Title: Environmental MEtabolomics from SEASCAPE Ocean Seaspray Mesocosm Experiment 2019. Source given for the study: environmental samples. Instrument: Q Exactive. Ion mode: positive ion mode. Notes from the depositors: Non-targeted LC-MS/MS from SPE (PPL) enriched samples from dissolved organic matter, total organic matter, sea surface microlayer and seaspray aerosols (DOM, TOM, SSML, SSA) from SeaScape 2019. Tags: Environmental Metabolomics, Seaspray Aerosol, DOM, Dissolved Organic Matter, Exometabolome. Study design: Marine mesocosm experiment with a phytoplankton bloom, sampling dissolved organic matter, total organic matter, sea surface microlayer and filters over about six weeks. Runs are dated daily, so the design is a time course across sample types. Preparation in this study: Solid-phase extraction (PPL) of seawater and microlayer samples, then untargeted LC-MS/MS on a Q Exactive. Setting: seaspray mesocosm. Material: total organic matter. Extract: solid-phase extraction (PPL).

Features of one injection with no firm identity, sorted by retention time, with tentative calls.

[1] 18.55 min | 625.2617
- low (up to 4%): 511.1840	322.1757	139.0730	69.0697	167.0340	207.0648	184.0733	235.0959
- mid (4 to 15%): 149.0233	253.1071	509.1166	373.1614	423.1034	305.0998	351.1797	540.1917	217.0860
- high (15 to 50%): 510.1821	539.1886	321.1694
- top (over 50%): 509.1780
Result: Likely formula C32H42O11 ([M+Na]+, ion C32H42NaO11+). Confidence 0.86.

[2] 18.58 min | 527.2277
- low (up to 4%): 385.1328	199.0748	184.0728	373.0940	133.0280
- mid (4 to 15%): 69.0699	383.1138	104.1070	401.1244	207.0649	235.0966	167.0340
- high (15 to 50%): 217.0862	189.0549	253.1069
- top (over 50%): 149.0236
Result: Tentative composition C29H35O9+. Confidence 0.64.

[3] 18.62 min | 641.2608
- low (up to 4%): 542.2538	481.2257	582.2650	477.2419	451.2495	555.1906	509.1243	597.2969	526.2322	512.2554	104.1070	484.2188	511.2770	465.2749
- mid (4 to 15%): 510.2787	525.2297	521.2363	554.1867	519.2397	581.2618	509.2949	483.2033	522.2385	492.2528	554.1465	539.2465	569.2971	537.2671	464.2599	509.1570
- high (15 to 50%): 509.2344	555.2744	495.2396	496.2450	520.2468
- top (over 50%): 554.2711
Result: Tentative composition C35H37N4O8+. A better scan would help confirm this.

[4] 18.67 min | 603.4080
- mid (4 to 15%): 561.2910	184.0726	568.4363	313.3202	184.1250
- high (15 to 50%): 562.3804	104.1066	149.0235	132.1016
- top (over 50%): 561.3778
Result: The ion is C30H60NaO10+. This ion alone may not settle the call.

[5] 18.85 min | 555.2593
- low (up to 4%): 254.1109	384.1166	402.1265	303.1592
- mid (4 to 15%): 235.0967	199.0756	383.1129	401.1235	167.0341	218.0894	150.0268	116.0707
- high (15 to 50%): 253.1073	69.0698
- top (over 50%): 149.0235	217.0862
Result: Tentative composition C31H39O9+. This ion alone may not settle the call. Confidence 0.69.

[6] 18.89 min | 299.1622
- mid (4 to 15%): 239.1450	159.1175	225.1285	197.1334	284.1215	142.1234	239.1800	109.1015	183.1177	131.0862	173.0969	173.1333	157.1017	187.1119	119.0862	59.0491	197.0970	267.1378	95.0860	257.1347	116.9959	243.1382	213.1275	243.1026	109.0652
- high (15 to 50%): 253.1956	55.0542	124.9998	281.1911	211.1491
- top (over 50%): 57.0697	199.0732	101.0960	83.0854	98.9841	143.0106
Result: Likely Bis(2-butoxyethyl) hydrogen phosphate, CCCCOCCOP(=O)(O)OCCOCCCC (C12H27O6P, [M+H]+). Likely class: Organic phosphoric acids and derivatives. Confidence 0.76.
Chance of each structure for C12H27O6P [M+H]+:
  Bis(2-butoxyethyl) hydrogen phosphate, CCCCOCCOP(=O)(O)OCCOCCCC, p=0.76
  something else, p=0.24

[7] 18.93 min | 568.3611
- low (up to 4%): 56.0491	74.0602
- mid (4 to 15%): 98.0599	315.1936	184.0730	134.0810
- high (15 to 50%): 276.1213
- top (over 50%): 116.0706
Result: Formula candidates: C27H55NO9P+ 0.73. Top candidate: [M+H]+ of C27H54NO9P. Low-mass fragments fit 134.0810 C5H12NO3+, 116.0706 C5H10NO2+, 98.0599 C5H8NO+.

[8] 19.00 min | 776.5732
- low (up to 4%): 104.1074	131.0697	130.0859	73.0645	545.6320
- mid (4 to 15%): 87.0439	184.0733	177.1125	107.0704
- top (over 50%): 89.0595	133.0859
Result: Fragment formulas: 133.0859 C6H13O3+, 89.0595 C4H9O2+. Tentative composition C38H82NO14+. Likely class: Organooxygen compounds. Confidence 0.50.
Chance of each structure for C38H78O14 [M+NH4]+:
  CCCCCCCCCCCCOCCOCCOCCOCCOCCOCCOCCOCCOCCOCCOCCOCCOCCO, p=0.42
  something else, p=0.58

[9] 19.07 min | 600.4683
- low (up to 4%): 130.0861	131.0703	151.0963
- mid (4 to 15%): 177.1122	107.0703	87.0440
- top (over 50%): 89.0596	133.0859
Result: Fragment formulas: 177.1122 C8H17O4+, 133.0859 C6H13O3+, 107.0703 C4H11O3+, 89.0596 C4H9O2+, 87.0440 C4H7O2+. Likely Polidocanol, CCCCCCCCCCCCOCCOCCOCCOCCOCCOCCOCCOCCOCCO or a close isomer (C30H62O10, [M+NH4]+). Likely class: Organooxygen compounds. Confidence 0.86.
Chance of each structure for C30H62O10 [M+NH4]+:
  Polidocanol, CCCCCCCCCCCCOCCOCCOCCOCCOCCOCCOCCOCCOCCO, p=0.86
  something else, p=0.14

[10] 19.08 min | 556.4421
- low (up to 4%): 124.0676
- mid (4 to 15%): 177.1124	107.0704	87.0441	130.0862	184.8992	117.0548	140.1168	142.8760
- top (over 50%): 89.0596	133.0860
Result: Likely Octaethylene glycol monododecyl ether, CCCCCCCCCCCCOCCOCCOCCOCCOCCOCCOCCOCCO or a close isomer (C28H58O9, [M+NH4]+). Likely class: Organooxygen compounds. Confidence 0.70.
Chance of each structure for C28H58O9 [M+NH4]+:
  Octaethylene glycol monododecyl ether, CCCCCCCCCCCCOCCOCCOCCOCCOCCOCCOCCOCCO, p=0.70
  something else, p=0.30

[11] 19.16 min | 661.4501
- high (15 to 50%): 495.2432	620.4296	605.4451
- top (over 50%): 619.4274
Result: The ion is C33H66NaO11+. This ion alone may not settle the call.

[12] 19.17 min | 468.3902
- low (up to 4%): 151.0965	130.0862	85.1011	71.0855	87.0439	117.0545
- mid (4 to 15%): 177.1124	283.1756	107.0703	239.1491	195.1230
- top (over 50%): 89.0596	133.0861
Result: Likely formula C24H50O7 ([M+NH4]+, ion C24H54NO7+). Likely class: Organooxygen compounds. Confidence 0.83.
Chance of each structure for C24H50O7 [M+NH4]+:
  Hexaethylene glycol monododecyl ether, CCCCCCCCCCCCOCCOCCOCCOCCOCCOCCO, p=0.38
  CCCCCCCCCCC(C)OCCOCCOCCOCCOCCOCCO (in silico), p=0.05
  something else, p=0.57

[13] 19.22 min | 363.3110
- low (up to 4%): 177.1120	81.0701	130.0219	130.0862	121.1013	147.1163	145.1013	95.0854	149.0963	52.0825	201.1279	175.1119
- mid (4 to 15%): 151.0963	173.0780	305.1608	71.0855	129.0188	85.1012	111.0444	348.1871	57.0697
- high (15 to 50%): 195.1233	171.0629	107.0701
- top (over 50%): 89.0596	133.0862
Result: Likely 3,6,9,12-Tetraoxatetracosan-1-ol, CCCCCCCCCCCCOCCOCCOCCOCCO or a close isomer (C20H42O5, [M+H]+). Likely class: Organooxygen compounds. Confidence 0.88.
Chance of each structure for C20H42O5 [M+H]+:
  3,6,9,12-Tetraoxatetracosan-1-ol, CCCCCCCCCCCCOCCOCCOCCOCCO, p=0.42
  something else, p=0.58

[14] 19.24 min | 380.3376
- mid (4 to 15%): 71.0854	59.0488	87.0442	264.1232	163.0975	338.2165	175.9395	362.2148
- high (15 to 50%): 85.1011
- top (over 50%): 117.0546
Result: Tentative composition C20H46NO5+. Confidence 0.66.

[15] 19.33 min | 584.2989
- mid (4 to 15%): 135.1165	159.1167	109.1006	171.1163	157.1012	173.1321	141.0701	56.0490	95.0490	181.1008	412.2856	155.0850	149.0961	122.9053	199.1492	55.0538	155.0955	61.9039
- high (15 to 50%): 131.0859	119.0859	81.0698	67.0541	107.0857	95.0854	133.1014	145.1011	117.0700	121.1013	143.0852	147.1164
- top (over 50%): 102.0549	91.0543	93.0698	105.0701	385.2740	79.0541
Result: Tentative composition C29H47NO9P+. Confidence 0.82.

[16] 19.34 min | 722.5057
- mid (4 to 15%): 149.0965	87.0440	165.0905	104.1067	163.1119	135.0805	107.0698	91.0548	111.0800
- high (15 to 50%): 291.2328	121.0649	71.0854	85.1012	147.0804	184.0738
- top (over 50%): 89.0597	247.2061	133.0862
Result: Tentatively CCCCCCCCCc1ccc(OCCOCCOCCOCCOCCOCCOCCOCCOCCOCCOCCO)cc1 or a related isomer (C37H68O12, [M+NH4]+). Likely class: Phenol ethers. Confidence 0.52.
Chance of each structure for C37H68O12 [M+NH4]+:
  CCCCCCCCCc1ccc(OCCOCCOCCOCCOCCOCCOCCOCCOCCOCCOCCO)cc1, p=0.37
  CCCCCCC(C)(C)c1ccc(OCCOCCOCCOCCOCCOCCOCCOCCOCCOCCOCCO)cc1, p=0.11
  CCC(C)CCC(CC)c1ccc(OCCOCCOCCOCCOCCOCCOCCOCCOCCOCCOCCO)cc1, p=0.06
  something else, p=0.46
